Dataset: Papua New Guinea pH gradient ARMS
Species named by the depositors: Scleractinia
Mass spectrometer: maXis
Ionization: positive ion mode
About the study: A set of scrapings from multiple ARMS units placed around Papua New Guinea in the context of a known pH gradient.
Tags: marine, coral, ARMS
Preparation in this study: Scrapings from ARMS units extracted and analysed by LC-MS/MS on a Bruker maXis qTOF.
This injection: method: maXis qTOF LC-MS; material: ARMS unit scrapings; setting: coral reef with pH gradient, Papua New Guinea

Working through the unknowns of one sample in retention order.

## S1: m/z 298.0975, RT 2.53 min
94.037 13
97.027 12 C5H5O2+
117.961 8 C2NO3S+
119.033 11 C5H3N4+
119.050 10
136.062 100 C5H6N5+
137.062 12 C5H13O2S+
143.088 15 C8H15S+
157.907 12
162.948 11
163.014 14
164.979 9
165.094 15
175.924 10
176.940 14
177.913 11
181.056 13
184.928 13
187.104 13
192.981 9
193.056 8
220.867 11
227.083 13 C10H15N2O2S+ (loss of CHN3O)
279.813 9
Call: Ion formula probably C11H16N5O3S+. This scan alone may not settle the call.
Structure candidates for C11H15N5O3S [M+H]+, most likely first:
- CSC1C(O)C(CO)OC1n1cnc2c(N)ncnc21 (0.08)
- 5'-methylthioadenosine, CSCC1OC(n2cnc3c(N)ncnc32)C(O)C1O (0.04)
- CSC1C(CO)OC(n2cnc3c(N)ncnc32)C1O (0.03)
- something else (0.85)

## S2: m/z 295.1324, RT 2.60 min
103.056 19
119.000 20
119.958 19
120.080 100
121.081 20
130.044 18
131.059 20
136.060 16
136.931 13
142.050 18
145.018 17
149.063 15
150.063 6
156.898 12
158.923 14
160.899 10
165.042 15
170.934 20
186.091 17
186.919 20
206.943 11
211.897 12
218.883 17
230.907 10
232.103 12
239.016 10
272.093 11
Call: Ion formula probably C14H19N2O5+. This scan alone may not settle the call. Some main peaks are unassigned, so the spectrum may be mixed.

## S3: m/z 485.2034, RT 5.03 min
149.054 8
149.095 10
157.075 8
194.172 9
195.065 35 C10H11O4+
196.140 12
204.022 9
205.050 11 C11H9O4+
209.075 30
213.075 40
250.089 9
273.020 8 C8H10NaO9+
273.056 8 C9H14NaO8+
278.895 8
281.100 24
283.195 9
292.079 9
295.114 100
296.122 31
299.109 37
300.105 18
307.233 10
347.048 9
381.150 50
382.154 10
385.142 28 C16H26NaO9+
385.189 17
390.098 9
427.240 9
431.165 8
431.256 10
438.140 8
450.152 9
451.166 11
455.085 9
456.325 9
Call: Ion formula probably C21H34NaO11+. This scan alone may not settle the call.
Structure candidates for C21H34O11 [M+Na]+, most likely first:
- COC(=O)CC(C)OC(=O)CC(C)OC(=O)CC(C)OC(=O)CC(C)OC(=O)CC(C)O (in silico) (0.14)
- something else (0.86)

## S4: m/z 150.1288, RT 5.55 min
91.050 4
93.053 5
94.063 5
104.079 4
106.066 6 C7H8N+ (loss of C3H8)
107.070 9
108.080 5 C7H10N+ (loss of C3H6)
116.060 5
120.080 26 C8H10N+ (loss of C2H6)
122.092 5
132.079 3
134.096 66 C9H12N+ (loss of CH4)
135.104 100
136.106 20
137.168 3
144.171 3
148.117 3
150.127 16 C10H16N+ (precursor)
Call: Ion formula probably C10H16N+.

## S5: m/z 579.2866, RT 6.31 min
115.033 29
137.063 17 C5H13O2S+
150.066 15
176.065 14
226.963 17
230.994 28
231.210 21
231.998 19
249.003 14
282.007 14
300.068 13
313.273 14 C19H37O3+
314.242 14
315.189 31
337.274 18 C21H37O3+
339.293 14
341.056 16 C11H17O10S+
341.197 15 C15H33O6S+
343.063 15 C9H20NaO10S+
353.204 17
353.265 100
354.273 57
355.264 13
358.143 18
360.788 13
369.203 19 C18H34NaO4S+
373.156 15 C14H29O9S+
395.284 13 C20H43O5S+
411.282 17
419.235 13
430.157 13
431.194 14 C17H35O10S+
434.208 13
439.286 13
469.239 13
491.314 14 C23H48NaO9+ (loss of C2O2S)
Call: A weak lead: SQMG 16:0, C25H48O11S, [M+Na]+. This scan alone may not settle the call.

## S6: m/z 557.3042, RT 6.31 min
95.086 14 C7H11+
104.105 13
109.109 27
127.149 16 C9H19+
128.942 13
137.133 16 C10H17+
141.160 16
145.102 15
184.068 13
222.221 13
227.087 12
239.238 76 C16H31O+
240.237 12
257.067 14
265.000 14
266.915 13
279.157 14 C16H23O4+
284.882 16
285.242 13 C17H33O3+
313.271 100 C19H37O3+
314.276 18
323.142 13
326.129 20
328.902 15
331.278 15
337.171 24 C15H29O6S+
367.182 14
377.234 14 C19H37O5S+
379.158 13 C16H27O10+
385.669 13
429.216 15 C18H37O9S+
498.184 15
498.278 15
539.257 13
555.268 18
555.319 15
Call: A weak lead: SQMG 16:0, C25H48O11S, [M+H]+.

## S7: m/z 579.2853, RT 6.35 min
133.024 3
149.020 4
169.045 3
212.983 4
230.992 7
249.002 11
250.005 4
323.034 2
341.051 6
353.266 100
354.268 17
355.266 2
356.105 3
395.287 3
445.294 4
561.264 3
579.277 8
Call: A weak lead: SQMG 16:0, C25H48O11S, [M+Na]+. This scan alone may not settle the call.

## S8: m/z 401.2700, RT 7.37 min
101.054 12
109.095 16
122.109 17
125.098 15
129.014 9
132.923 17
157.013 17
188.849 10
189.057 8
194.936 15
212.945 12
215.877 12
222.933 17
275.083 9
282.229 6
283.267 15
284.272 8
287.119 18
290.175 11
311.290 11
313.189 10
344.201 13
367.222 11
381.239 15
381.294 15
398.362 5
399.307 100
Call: Ion formula probably C23H38NaO4+. Another ion of the same compound would help confirm this. Some main peaks are unassigned, so the spectrum may be mixed.

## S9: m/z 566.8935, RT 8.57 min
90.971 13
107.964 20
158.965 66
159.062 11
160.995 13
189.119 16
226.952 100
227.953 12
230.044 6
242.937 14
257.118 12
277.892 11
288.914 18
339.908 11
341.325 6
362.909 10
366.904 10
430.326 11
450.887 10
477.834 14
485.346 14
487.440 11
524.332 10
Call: Probably not a sample metabolite as such: salt cluster ion, C8O8F12Na5+. This scan alone may not settle the call.

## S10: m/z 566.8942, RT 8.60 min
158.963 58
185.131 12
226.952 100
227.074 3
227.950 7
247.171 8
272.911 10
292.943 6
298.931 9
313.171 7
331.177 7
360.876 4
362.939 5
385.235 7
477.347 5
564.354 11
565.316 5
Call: Probably not a sample metabolite as such: salt cluster ion, C8O8F12Na5+.

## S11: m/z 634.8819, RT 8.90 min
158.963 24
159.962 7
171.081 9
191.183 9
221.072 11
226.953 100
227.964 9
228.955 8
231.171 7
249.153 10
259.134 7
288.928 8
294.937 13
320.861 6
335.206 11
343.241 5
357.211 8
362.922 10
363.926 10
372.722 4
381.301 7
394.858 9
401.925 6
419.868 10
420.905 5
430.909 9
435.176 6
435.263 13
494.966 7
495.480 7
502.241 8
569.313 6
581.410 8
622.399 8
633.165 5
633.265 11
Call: Likely inorganic or metal-containing ion. This scan alone may not settle the call.

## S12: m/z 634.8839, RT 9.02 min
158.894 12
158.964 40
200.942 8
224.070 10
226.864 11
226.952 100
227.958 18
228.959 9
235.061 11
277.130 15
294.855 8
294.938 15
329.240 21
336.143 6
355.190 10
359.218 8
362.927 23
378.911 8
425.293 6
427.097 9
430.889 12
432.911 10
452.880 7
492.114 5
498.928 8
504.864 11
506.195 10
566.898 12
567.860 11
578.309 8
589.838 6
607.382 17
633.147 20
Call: Likely inorganic or metal-containing ion. This scan alone may not settle the call.

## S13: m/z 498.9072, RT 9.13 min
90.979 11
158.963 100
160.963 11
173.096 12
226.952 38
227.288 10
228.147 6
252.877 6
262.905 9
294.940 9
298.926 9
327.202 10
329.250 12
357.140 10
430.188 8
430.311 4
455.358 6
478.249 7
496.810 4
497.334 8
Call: Likely inorganic or metal-containing ion.

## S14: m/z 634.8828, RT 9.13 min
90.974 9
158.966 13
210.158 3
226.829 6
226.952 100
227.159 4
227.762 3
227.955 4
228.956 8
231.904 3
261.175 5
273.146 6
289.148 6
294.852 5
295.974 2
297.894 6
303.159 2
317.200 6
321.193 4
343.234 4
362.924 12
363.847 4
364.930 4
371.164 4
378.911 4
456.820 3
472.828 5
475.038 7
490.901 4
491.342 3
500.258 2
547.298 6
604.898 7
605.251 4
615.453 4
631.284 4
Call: Likely inorganic or metal-containing ion. This scan alone may not settle the call.

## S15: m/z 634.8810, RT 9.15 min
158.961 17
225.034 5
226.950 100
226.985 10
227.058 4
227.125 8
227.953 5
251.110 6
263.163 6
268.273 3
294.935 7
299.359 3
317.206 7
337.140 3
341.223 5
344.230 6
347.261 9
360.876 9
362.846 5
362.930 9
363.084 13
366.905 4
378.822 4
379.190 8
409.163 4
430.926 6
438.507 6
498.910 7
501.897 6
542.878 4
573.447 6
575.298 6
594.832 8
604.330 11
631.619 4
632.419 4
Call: Likely inorganic or metal-containing ion. This scan alone may not settle the call.

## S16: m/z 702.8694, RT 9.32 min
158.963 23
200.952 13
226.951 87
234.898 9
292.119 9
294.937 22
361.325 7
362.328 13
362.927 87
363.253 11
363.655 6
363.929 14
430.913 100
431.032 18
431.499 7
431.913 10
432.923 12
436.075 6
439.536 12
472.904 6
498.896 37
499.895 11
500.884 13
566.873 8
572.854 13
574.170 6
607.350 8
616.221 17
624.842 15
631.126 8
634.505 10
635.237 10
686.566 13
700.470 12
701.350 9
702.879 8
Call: Probably not a sample metabolite as such: salt cluster ion, C10H6O16F6Na9+. This scan alone may not settle the call.
